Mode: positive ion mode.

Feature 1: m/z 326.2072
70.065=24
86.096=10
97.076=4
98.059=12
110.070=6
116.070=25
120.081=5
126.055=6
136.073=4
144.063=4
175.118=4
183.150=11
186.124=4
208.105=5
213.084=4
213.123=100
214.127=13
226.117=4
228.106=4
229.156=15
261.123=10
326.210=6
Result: Likely formula C16H27N3O4 ([M+H]+, ion C16H28N3O4+). This scan alone may not settle the call. Observed at 2.3 min.
Peak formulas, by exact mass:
- 326.210 C16H28N3O4+ (precursor)
- 213.123 C10H17N2O3+ (loss of C6H11NO)
- 126.055 C6H8NO2+
- 120.081 C8H10N+
- 116.070 C5H10NO2+
- 98.059 C5H8NO+
- 97.076 C5H9N2+
- 86.096 C5H12N+
- 70.065 C4H8N+
Candidates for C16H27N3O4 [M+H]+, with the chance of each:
- Leu-Pro-Pro, CC(C)CC(N)C(=O)N1CCCC1C(=O)N1CCCC1C(=O)O, p=0.30
- Ile-Pro-Pro, CCC(C)C(N)C(=O)N1CCCC1C(=O)N1CCCC1C(=O)O, p=0.28
- Pro-Ile-Pro, CCC(C)C(NC(=O)C1CCCN1)C(=O)N1CCCC1C(=O)O, p=0.03
- not listed, p=0.39

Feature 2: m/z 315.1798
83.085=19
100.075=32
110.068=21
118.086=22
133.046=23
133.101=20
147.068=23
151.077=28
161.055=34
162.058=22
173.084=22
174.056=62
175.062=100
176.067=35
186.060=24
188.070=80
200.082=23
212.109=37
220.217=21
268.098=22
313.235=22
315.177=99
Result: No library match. No confident formula. Fragments with one fitting formula: 133.101 C10H13+, 118.086 C5H12NO2+, 83.085 C6H11+. Observed at 10.5 min.

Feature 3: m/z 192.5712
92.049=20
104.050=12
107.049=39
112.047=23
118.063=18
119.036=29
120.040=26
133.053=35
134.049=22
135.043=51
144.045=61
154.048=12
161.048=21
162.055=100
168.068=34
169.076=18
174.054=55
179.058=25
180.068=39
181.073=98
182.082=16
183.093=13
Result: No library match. No confident formula. Observed at 3.8 min.

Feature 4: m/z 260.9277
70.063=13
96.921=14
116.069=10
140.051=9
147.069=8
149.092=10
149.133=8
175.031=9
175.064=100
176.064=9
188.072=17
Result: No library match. No confident formula. Observed at 12.9 min.

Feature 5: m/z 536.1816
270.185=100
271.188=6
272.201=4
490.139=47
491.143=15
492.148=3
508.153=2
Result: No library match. Ranked ion formulas (unconfirmed): C26H31N3NaO6S+ (score 0.22, explains 74%). Mass differences fit C2H6O to 490.139. Observed at 6.4 min.

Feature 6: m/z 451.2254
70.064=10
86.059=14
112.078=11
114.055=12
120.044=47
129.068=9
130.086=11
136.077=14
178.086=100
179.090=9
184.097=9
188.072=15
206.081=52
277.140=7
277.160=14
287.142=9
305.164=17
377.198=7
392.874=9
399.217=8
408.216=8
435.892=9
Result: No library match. No confident formula. Fragments with one fitting formula: 114.055 C5H8NO2+, 70.064 C4H8N+. Observed at 3.6 min.

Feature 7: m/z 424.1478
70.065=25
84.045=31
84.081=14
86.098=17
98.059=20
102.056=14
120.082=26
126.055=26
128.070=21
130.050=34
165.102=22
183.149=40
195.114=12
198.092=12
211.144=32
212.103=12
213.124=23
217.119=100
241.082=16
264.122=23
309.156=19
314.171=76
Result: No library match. No confident formula. Fragments with one fitting formula: 165.102 C9H13N2O+, 128.070 C6H10NO2+, 126.055 C6H8NO2+, 84.081 C5H10N+, 84.045 C4H6NO+, 70.065 C4H8N+. Commonly read as 84.045 (glutamate or glutamine fragment), 70.065 (proline immonium), though other structures fit. Observed at 2.0 min.

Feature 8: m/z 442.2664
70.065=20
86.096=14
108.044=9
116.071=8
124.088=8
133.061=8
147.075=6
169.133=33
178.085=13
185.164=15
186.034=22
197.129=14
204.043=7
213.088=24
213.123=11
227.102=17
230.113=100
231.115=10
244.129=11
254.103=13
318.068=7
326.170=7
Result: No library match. No confident formula. Fragments with one fitting formula: 169.133 C9H17N2O+, 116.071 C5H10NO2+, 108.044 C6H6NO+, 70.065 C4H8N+. Commonly read as 70.065 (proline immonium), though other structures fit. Observed at 2.0 min.

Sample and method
Sample origin: Pseudomonas aeruginosa
Instrument: impact
Medium: LB
Setting: static 24-well plate, 37 C
Strain: PAO1
Time: 72 h
Project: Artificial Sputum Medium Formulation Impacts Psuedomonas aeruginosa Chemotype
